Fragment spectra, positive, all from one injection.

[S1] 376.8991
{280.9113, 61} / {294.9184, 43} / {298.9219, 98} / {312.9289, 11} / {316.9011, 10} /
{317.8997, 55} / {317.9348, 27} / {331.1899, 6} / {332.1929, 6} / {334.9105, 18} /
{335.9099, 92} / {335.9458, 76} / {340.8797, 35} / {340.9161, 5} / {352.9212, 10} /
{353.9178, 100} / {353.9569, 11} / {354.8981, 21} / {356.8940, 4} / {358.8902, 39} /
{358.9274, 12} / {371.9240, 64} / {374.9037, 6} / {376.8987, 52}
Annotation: Reads as inorganic or metal-containing ion. (p = 0.80). Observed at 519 s.

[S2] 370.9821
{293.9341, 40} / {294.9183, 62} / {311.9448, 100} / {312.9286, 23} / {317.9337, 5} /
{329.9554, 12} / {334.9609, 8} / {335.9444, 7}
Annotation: Reads as inorganic or metal-containing ion. (p = 0.80). Observed at 520 s.

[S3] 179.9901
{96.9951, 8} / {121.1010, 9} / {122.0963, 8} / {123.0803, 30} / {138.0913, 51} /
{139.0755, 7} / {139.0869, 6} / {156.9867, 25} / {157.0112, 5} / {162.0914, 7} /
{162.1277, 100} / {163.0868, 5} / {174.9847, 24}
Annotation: Unknown. Observed at 521 s.

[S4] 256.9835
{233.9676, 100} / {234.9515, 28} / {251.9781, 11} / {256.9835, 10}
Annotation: Reads as inorganic or metal-containing ion. (p = 0.80). Observed at 522 s.

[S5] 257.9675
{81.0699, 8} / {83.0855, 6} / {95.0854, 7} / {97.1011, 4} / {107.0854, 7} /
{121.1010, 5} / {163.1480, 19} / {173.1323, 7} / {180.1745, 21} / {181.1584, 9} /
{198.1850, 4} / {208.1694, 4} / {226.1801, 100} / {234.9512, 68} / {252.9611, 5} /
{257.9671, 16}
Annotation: No annotation. Observed at 523 s.

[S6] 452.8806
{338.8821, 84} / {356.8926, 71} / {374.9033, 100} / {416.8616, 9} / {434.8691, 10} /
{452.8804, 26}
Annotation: Reads as inorganic or metal-containing ion. (p = 0.80). Observed at 523 s.

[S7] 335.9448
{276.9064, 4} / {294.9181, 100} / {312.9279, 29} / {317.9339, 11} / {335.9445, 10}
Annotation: Reads as inorganic or metal-containing ion. (p = 0.80). Observed at 524 s.

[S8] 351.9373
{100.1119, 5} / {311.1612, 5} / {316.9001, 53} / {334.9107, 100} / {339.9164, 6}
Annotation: Reads as inorganic or metal-containing ion. (p = 0.80). Observed at 524 s.

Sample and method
Source given for the study: environmental samples
Acquired on: Q Exactive
Preparation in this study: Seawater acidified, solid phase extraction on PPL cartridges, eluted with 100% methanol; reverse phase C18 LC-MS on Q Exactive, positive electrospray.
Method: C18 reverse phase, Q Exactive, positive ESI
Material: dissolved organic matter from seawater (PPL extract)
Extract: solid phase extraction (PPL), methanol
Project: Lab ETNP 2017 and 2018
Tags: DOM, marine metabolomes
